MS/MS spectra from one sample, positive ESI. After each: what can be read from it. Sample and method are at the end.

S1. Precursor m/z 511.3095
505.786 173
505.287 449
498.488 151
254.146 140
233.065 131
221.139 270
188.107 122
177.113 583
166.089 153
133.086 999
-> Tentative composition C24H47O11+. This scan alone may not settle the call. Estimated probability 0.72. RT 3.5 min.
Fragment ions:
- m/z 233.065 C9H13O7+
- m/z 221.139 C10H21O5+
- m/z 177.113 C8H17O4+
- m/z 133.086 C6H13O3+
Possible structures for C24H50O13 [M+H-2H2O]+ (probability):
- dodecaethylene glycol, OCCOCCOCCOCCOCCOCCOCCOCCOCCOCCOCCOCCO, p=0.27
- none of these, p=0.73

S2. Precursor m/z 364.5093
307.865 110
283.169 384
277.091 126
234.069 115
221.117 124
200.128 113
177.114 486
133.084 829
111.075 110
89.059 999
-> Fragments with one fitting formula: 89.059 C4H9O2+. Often a marker: 89.059 (polyethylene glycol unit); isomers are possible. RT 3.5 min.

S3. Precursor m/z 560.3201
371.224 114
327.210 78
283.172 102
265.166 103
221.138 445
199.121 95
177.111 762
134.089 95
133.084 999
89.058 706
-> Fragments with one fitting formula: 89.058 C4H9O2+. Often a marker: 89.058 (polyethylene glycol unit); isomers are possible. RT 3.6 min.

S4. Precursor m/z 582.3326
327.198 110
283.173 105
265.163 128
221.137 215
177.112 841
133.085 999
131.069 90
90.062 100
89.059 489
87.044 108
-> Fragments with one fitting formula: 89.059 C4H9O2+, 87.044 C4H7O2+. Often a marker: 89.059 (polyethylene glycol unit); isomers are possible. RT 3.6 min.

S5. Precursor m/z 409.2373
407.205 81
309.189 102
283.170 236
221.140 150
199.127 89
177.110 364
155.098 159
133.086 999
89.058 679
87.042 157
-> Fragments with one fitting formula: 89.058 C4H9O2+, 87.042 C4H7O2+. Often a marker: 89.058 (polyethylene glycol unit); isomers are possible. RT 3.6 min.

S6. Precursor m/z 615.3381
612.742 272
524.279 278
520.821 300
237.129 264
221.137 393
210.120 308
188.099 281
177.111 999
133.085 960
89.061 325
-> Losses from the precursor: C3H9NO2 to 524.279. Fragments with one fitting formula: 89.061 C4H9O2+. Often a marker: 89.061 (polyethylene glycol unit); isomers are possible. RT 3.7 min.

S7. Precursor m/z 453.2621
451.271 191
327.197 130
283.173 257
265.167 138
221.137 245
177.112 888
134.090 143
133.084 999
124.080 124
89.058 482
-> Fragments with one fitting formula: 89.058 C4H9O2+. Often a marker: 89.058 (polyethylene glycol unit); isomers are possible. RT 3.7 min.

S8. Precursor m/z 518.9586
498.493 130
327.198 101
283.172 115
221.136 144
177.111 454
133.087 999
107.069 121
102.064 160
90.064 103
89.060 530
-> Fragments with one fitting formula: 107.069 C4H11O3+, 89.060 C4H9O2+. Often a marker: 89.060 (polyethylene glycol unit); isomers are possible. RT 3.8 min.

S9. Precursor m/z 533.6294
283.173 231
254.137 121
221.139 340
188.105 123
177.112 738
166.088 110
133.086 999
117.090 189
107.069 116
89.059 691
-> Fragments with one fitting formula: 107.069 C4H11O3+, 89.059 C4H9O2+. Often a marker: 89.059 (polyethylene glycol unit); isomers are possible. RT 3.8 min.

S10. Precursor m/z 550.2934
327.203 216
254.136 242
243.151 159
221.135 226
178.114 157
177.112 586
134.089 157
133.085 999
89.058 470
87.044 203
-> Fragments with one fitting formula: 89.058 C4H9O2+, 87.044 C4H7O2+. Often a marker: 89.058 (polyethylene glycol unit); isomers are possible. RT 3.9 min.

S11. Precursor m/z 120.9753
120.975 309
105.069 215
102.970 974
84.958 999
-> Reads as inorganic or metal-containing ion. This scan alone may not settle the call. Estimated probability 0.78. RT 3.9 min.

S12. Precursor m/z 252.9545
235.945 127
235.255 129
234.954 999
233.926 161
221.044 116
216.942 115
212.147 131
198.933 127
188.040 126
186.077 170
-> Reads as inorganic or metal-containing ion. Estimated probability 0.80. RT 4.1 min.

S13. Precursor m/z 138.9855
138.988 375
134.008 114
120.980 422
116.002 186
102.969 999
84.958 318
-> Reads as inorganic or metal-containing ion. This scan alone may not settle the call. Estimated probability 0.78. RT 4.1 min.

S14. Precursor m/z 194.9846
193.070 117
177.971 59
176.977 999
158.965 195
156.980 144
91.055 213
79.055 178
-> Reads as inorganic or metal-containing ion. This scan alone may not settle the call. Estimated probability 0.78. RT 4.2 min.

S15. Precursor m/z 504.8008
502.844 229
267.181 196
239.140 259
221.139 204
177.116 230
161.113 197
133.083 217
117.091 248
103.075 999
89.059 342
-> Fragments with one fitting formula: 89.059 C4H9O2+. Often a marker: 89.059 (polyethylene glycol unit); isomers are possible. RT 4.3 min.

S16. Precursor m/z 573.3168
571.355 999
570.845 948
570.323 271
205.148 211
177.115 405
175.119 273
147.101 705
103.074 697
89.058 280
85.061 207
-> Fragments with one fitting formula: 89.058 C4H9O2+. Often a marker: 89.058 (polyethylene glycol unit); isomers are possible. RT 4.4 min.

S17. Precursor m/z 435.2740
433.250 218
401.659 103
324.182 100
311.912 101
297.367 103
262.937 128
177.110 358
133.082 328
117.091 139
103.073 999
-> Not annotated. RT 4.4 min.

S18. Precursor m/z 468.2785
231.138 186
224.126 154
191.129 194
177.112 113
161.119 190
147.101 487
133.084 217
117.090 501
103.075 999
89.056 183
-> Formula candidates: C25H42NO5S+, score 0.49; C21H42NO10+, score 0.13. RT 4.4 min.

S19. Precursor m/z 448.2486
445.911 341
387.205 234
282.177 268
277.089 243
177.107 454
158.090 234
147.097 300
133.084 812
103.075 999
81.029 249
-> No annotation. RT 4.4 min.

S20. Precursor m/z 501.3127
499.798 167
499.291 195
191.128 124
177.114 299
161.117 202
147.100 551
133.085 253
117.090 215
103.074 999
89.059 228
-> Fragments with one fitting formula: 89.059 C4H9O2+. Often a marker: 89.059 (polyethylene glycol unit); isomers are possible. RT 4.5 min.

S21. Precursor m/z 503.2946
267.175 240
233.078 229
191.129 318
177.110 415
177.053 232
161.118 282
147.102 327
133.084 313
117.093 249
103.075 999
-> Fragments with one fitting formula: 117.093 C6H13O2+. RT 4.5 min.

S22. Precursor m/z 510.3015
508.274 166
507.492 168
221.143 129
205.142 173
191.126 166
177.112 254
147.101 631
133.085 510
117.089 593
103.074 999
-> No annotation. RT 4.7 min.

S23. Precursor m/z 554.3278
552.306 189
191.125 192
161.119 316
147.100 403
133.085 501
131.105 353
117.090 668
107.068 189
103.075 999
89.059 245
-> Fragments with one fitting formula: 89.059 C4H9O2+. Often a marker: 89.059 (polyethylene glycol unit); isomers are possible. RT 4.7 min.

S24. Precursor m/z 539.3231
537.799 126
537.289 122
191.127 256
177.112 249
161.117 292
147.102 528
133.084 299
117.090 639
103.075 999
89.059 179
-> Fragments with one fitting formula: 89.059 C4H9O2+. Often a marker: 89.059 (polyethylene glycol unit); isomers are possible. RT 4.8 min.

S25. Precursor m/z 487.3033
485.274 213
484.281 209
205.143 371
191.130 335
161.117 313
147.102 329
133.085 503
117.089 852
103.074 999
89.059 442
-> Fragments with one fitting formula: 89.059 C4H9O2+. Often a marker: 89.059 (polyethylene glycol unit); isomers are possible. RT 5.4 min.

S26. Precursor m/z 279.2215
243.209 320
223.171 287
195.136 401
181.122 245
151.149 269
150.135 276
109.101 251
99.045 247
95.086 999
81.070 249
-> No confident match or formula. RT 5.9 min.

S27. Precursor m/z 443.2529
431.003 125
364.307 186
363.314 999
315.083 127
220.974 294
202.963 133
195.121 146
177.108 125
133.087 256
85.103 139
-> Fragments with one fitting formula: 85.103 C6H13+. RT 6.2 min.

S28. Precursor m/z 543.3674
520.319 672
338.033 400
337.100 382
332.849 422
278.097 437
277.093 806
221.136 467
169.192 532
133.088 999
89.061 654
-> Fragments with one fitting formula: 89.061 C4H9O2+. Often a marker: 89.061 (polyethylene glycol unit); isomers are possible. RT 6.5 min.

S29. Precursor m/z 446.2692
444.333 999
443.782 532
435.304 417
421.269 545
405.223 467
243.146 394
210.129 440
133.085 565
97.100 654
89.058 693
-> Fragments with one fitting formula: 97.100 C7H13+, 89.058 C4H9O2+. Often a marker: 89.058 (polyethylene glycol unit); isomers are possible. RT 6.5 min.

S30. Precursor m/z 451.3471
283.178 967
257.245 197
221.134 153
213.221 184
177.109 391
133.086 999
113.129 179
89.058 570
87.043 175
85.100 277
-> Fragments with one fitting formula: 87.043 C4H7O2+, 85.100 C6H13+. RT 6.7 min.

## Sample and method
Source: Homo sapiens
Instrument: maXis
Extract: ethanol-water 1:1
Clinical group: healthy
Method: C18 reverse phase, ESI positive, maXis
Material: facial skin swab
Data set: Shiseido skin samples
MassIVE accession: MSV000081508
